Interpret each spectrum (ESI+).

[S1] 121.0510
[121.050,100] precursor;[94.040,67] C4H4N3+;[67.029,14] C3H3N2+;[52.019,4] C3H2N+;[77.038,4]
Assignment: Likely Purine, c1ncc2nc[nH]c2n1 (C5H4N4, [M+H]+).
Ranked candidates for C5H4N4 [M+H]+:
Purine, c1ncc2nc[nH]c2n1 (85%)
not listed (15%)

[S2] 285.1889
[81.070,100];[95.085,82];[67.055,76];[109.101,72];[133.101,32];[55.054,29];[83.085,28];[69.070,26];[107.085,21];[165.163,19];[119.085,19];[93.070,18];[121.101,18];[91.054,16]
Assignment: Small ions: 121.101 C9H13+, 109.101 C8H13+, 107.085 C8H11+, 95.085 C7H11+, 93.070 C7H9+, 83.085 C6H11+, 81.070 C6H9+, 69.070 C5H9+, 67.055 C5H7+, 55.054 C4H7+. Tentative formulas, best first: C16H29O2S+, score 0.24.

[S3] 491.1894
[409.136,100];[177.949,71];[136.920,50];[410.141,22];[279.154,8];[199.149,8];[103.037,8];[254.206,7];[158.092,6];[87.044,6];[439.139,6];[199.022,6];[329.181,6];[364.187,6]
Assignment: Small ions: 158.092 C6H12N3O2+, 87.044 C4H7O2+.

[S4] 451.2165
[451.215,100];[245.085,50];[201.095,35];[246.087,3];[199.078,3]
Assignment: Tentative formulas, best first: C22H29F2N4O4+, score 0.09.

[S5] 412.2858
[76.040,100] C2H6NO2+;[412.286,73] precursor;[105.070,49] C8H9+;[337.252,49] C24H33O+;[85.065,43] C5H9O+;[209.133,39];[159.117,38] C12H15+;[319.243,35] C24H31+;[147.118,34];[241.157,33];[81.070,33] C6H9+;[199.147,33] C15H19+;[175.147,29] C13H19+;[257.188,29]
Assignment: Tentative composition C26H38NO3+.

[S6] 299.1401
[299.139,100] precursor;[271.143,16] C16H19N2O2+;[239.119,12] C15H15N2O+;[257.130,12];[225.101,11] C14H13N2O+;[240.125,10] C15H16N2O+•;[212.129,10];[226.110,8] C14H14N2O+•;[284.111,5];[197.109,4];[254.117,4] C16H16NO2+;[211.122,4] C14H15N2+;[255.152,4];[253.130,3]
Assignment: Tentative composition C17H19N2O3+. The call may need more than this one scan.

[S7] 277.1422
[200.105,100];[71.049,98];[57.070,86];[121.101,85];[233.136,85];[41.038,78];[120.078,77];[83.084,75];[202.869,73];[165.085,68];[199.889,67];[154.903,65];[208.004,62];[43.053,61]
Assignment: Small ions: 121.101 C9H13+, 57.070 C4H9+.

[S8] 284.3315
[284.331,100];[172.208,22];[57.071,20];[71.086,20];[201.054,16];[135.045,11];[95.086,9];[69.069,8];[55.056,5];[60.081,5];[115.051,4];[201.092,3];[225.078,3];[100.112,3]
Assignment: Small ions: 100.112 C6H14N+, 71.086 C5H11+, 60.081 C3H10N+.

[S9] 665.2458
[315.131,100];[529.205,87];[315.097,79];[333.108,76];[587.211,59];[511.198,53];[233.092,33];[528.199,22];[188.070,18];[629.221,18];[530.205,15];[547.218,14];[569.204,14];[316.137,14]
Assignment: Tentative formulas, best first: C33H37N4O11+, score 0.17.

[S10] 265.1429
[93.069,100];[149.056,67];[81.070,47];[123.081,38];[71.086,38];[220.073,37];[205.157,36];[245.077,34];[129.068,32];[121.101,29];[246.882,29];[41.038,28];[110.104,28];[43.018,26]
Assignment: Tentative composition C15H21O4+.

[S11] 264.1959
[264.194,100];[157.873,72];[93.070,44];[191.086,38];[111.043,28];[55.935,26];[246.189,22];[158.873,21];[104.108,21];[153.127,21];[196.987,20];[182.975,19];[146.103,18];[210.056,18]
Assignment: Tentative composition C16H26NO2+. Much of the strong signal is not assigned to this ion.

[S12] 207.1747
[67.055,100] C5H7+;[95.085,88] C7H11+;[93.069,86] C7H9+;[119.086,84] C9H11+;[81.070,83] C6H9+;[79.054,75] C6H7+;[43.054,67] C3H7+;[107.084,64];[91.055,62] C7H7+;[121.100,55] C9H13+;[133.102,54];[147.118,48] C11H15+;[55.054,46] C4H7+;[163.148,40] C12H19+
Assignment: Tentative composition C14H23O+. The call may need more than this one scan.

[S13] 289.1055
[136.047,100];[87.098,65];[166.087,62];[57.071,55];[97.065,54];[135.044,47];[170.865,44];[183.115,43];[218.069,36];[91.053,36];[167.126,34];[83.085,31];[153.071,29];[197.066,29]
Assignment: Small ions: 166.087 C9H12NO2+, 97.065 C6H9O+, 83.085 C6H11+.

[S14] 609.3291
[303.170,100] C17H23N2O3+;[180.102,42] C10H14NO2+;[304.171,10];[484.248,7] C31H34NO4+;[609.330,6] precursor
Assignment: C33H45N4O7+; most likely C33H44N4O7 as [M+H]+. No structure assigned. Class: Tetrapyrroles and derivatives. This scan alone may not settle the call.
Ranked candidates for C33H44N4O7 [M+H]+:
CCC1=C(C)C(Cc2[nH]c(Cc3[nH]c(CC4NC(=O)C(C)=C4CCO)c(C)c3CCC(=O)O)c(CCC(=O)O)c2C)NC1=O (25%)
CC=C1C(=O)NC(Cc2[nH]c(Cc3[nH]c(=CC4NC(=O)C(C)C4CC)c(=CO)c3CCC(=O)O)c(CCC(=O)O)c2C)C1C (3%)
CCC1C(=O)NC(Cc2[nH]c(Cc3[nH]c(C=C4NC(=O)C(C)C4CC)c(C)c3CCC(=O)O)c(CCC(=O)O)c2C)C1=CO (3%)
not listed (69%)

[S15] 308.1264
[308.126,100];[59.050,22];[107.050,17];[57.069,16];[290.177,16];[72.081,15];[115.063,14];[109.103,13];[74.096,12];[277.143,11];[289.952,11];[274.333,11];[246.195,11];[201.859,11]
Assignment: Small ions: 74.096 C4H12N+, 72.081 C4H10N+.

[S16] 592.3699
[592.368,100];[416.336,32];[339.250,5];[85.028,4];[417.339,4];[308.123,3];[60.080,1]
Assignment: Mass differences fit C6H8O6 to 416.336. Small ions: 85.028 C4H5O2+.

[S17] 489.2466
[199.021,100] C6H8NaO6+;[313.214,76] C19H30NaO2+;[489.245,64] precursor;[314.218,7];[217.029,5];[157.011,4] C4H6NaO5+
Assignment: Likely Androsterone glucuronide, CC12CCC3C(CCC4CC(OC5OC(C(=O)O)C(O)C(O)C5O)CCC43C)C1CCC2=O or a close isomer (C25H38O8, [M+Na]+). Class: Steroids and steroid derivatives.
Ranked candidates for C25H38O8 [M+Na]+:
Androsterone glucuronide, CC12CCC3C(CCC4CC(OC5OC(C(=O)O)C(O)C(O)C5O)CCC43C)C1CCC2=O (87%)
5alpha-dihydrotestosterone 17-O-(beta-glucuronate), CC12CCC(=O)CC1CCC1C2CCC2(C)C(OC3OC(C(=O)O)C(O)C(O)C3O)CCC12 (5%)
not listed (8%)

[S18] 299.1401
[299.138,100] precursor;[271.144,46] C16H19N2O2+;[225.102,11] C14H13N2O+;[284.113,11];[212.127,10];[226.110,10] C14H14N2O+•;[254.115,9];[240.127,9];[282.111,8] C17H16NO3+;[239.119,7];[257.128,7] C15H17N2O2+;[170.994,7];[211.119,7];[198.115,7] C13H14N2+•
Assignment: Tentative composition C17H19N2O3+.

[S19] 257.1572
[69.070,100] C5H9+;[55.054,80] C4H7+;[81.070,62] C6H9+;[95.086,40] C7H11+;[85.011,38] C4H5S+;[67.054,30] C5H7+;[61.010,27] C2H5S+;[83.087,22];[137.133,20];[57.070,19] C4H9+;[84.960,18];[101.043,18] C5H9S+;[79.054,18] C6H7+;[119.084,17]
Assignment: Tentative composition C14H25O2S+.

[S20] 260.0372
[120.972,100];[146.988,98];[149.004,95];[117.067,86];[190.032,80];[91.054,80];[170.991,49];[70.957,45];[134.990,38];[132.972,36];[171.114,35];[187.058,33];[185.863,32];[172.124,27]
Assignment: Small ions: 91.054 C7H7+. Commonly read as 91.054 (benzyl or tropylium), though other structures fit.

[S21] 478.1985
[478.196,100] precursor;[460.186,77] C26H26N3O5+;[450.202,72] C25H28N3O5+;[285.123,35] C16H17N2O3+;[297.122,27] C17H17N2O3+;[461.190,10];[243.112,9] C14H15N2O2+;[451.205,8];[194.081,7] C10H12NO3+;[271.107,4] C15H15N2O3+;[286.128,4];[387.157,4];[269.128,4] C16H17N2O2+;[390.181,4] C23H24N3O3+
Assignment: C26H28N3O6+; most likely C26H27N3O6 as [M+H]+. No structure assigned. Class: Tetrapyrroles and derivatives.
Ranked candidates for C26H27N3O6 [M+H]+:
C=CC1=C(C)C(=O)N=C1C=c1[nH]c(=Cc2[nH]c(C=O)c(C)c2CCC(=O)O)c(CCC(=O)O)c1C (in silico) (6%)
C=CC1=C(C)C(C=c2[nH]c(=Cc3[nH]c(C=O)c(C)c3CCC(=O)O)c(CCC(=O)O)c2C)=NC1=O (in silico) (6%)
not listed (88%)

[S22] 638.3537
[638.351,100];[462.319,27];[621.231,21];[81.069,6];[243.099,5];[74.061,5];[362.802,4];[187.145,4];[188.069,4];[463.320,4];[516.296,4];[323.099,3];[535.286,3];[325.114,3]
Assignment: Mass differences fit C6H8O6 to 462.319. Small ions: 74.061 C3H8NO+.

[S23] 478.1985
[478.196,100] precursor;[460.186,92] C26H26N3O5+;[450.201,74] C25H28N3O5+;[285.123,56] C16H17N2O3+;[297.122,22] C17H17N2O3+;[461.190,11];[451.205,9];[194.082,7] C10H12NO3+;[269.128,5] C16H17N2O2+;[390.180,5] C23H24N3O3+;[243.112,5] C14H15N2O2+;[220.097,5] C12H14NO3+;[271.107,5] C15H15N2O3+;[166.087,4] C9H12NO2+
Assignment: C26H28N3O6+; most likely C26H27N3O6 as [M+H]+. No structure assigned. Class: Tetrapyrroles and derivatives.
Ranked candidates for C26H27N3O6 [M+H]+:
C=CC1=C(C)C(=O)N=C1C=c1[nH]c(=Cc2[nH]c(C=O)c(C)c2CCC(=O)O)c(CCC(=O)O)c1C (in silico) (6%)
C=CC1=C(C)C(C=c2[nH]c(=Cc3[nH]c(C=O)c(C)c3CCC(=O)O)c(CCC(=O)O)c2C)=NC1=O (in silico) (6%)
not listed (88%)

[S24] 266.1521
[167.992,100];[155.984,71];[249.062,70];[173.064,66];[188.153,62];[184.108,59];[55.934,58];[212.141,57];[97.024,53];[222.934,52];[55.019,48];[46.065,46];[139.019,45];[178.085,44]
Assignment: Small ions: 46.065 C2H8N+.

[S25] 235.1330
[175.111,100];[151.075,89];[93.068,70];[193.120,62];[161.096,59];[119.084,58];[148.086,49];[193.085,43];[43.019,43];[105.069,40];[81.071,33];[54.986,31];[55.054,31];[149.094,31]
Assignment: The ion is C14H19O3+.

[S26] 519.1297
[501.117,100] C28H21O9+;[519.128,88] precursor;[502.120,13];[483.107,8] C28H19O8+;[487.099,4]
Assignment: C28H23O10+; most likely C28H22O10 as [M+H]+. No structure assigned.
Ranked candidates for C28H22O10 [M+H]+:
Aschernaphthopyrone a, CC1Cc2cc3c(-c4c(O)cc(O)c5c(O)c6c(cc45)CC(C)OC6=O)c(O)cc(O)c3c(O)c2C(=O)O1 (16%)
Aschernaphthopyrone b, CC1Cc2cc3cc(O)c(-c4c(O)cc5cc6c(c(O)c5c4O)C(=O)OC(C)C6)c(O)c3c(O)c2C(=O)O1 (13%)
not listed (71%)

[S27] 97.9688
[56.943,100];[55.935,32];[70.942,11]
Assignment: Likely inorganic or metal-containing ion.

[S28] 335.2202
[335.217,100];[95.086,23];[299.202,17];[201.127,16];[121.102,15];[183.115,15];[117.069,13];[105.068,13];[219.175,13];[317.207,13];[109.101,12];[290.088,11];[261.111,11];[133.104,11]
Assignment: Small ions: 121.102 C9H13+, 109.101 C8H13+, 95.086 C7H11+.

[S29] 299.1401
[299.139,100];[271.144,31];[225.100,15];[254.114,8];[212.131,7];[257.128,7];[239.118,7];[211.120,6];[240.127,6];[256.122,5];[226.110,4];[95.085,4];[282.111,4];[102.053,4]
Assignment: Mass differences fit CO to 271.144, C2H2O to 257.128, C2H4O2 to 239.118. Small ions: 95.085 C7H11+.

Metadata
Organism: Homo sapiens
Mass spectrometer: 6545 Q-TOF LC/MS
Study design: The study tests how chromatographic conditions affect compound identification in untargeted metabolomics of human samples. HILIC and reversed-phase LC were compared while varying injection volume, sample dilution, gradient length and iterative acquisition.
Dose: 40 uL injection
Study: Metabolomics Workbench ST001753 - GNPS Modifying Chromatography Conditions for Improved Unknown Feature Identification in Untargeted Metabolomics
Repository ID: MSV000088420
